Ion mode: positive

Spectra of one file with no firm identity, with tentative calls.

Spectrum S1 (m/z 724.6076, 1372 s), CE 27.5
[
451.343 999,
67.054 555 = C5H7+,
109.101 485 = C8H13+,
81.070 441 = C6H9+,
95.085 427 = C7H11+,
425.325 403 = C25H45O5+,
57.070 249 = C4H9+,
83.085 240 = C6H11+,
71.085 210 = C5H11+,
97.101 200 = C7H13+,
85.101 176 = C6H13+,
551.502 172 = C35H67O4+,
69.070 160 = C5H9+,
93.069 160 = C7H9+,
577.517 157 = C37H69O4+,
59.061 133,
495.398 128,
79.054 126 = C6H7+,
452.346 123,
467.374 118 = C28H51O5+,
85.065 112 = C5H9O+,
423.261 109,
95.049 109 = C6H7O+,
383.242 106 = C21H35O6+,
135.116 95 = C10H15+,
399.236 89 = C21H35O7+,
123.116 89,
139.075 87 = C8H11O2+,
423.311 83,
55.054 75 = C4H7+,
91.054 74 = C7H7+,
111.080 73 = C7H11O+,
313.273 73 = C19H37O3+,
121.101 69,
85.028 67 = C4H5O2+,
265.253 65 = C18H33O+
]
Ion formula probably C43H82NO7+.

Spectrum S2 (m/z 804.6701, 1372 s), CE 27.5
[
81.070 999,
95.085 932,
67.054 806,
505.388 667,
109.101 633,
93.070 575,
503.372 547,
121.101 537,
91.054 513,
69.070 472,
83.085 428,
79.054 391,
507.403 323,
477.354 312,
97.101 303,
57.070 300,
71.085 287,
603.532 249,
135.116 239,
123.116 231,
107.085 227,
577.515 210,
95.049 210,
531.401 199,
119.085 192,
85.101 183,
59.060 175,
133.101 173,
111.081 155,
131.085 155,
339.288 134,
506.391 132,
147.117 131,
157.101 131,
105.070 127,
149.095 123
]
Low-mass fragments fit 157.101 C12H13+, 149.095 C10H13O+, 147.117 C11H15+, 135.116 C10H15+, 133.101 C10H13+, 131.085 C10H11+, 119.085 C9H11+, 111.081 C7H11O+, 109.101 C8H13+, 107.085 C8H11+, 105.070 C8H9+, 97.101 C7H13+, 95.085 C7H11+, 95.049 C6H7O+, 93.070 C7H9+, 91.054 C7H7+, 85.101 C6H13+, 83.085 C6H11+, 81.070 C6H9+, 79.054 C6H7+, 71.085 C5H11+, 69.070 C5H9+, 67.054 C5H7+, 59.060 C2H7N2+, 57.070 C4H9+. No confident formula. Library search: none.

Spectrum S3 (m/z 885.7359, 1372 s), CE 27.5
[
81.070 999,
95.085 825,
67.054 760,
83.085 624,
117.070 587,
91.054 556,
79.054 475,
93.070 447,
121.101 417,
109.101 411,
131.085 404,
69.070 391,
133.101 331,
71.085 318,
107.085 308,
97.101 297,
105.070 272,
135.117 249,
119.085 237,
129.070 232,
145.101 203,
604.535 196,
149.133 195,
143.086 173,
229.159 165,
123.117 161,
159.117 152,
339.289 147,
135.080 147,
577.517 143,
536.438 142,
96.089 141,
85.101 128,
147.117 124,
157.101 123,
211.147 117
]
Ion formula probably C55H98NO7+.
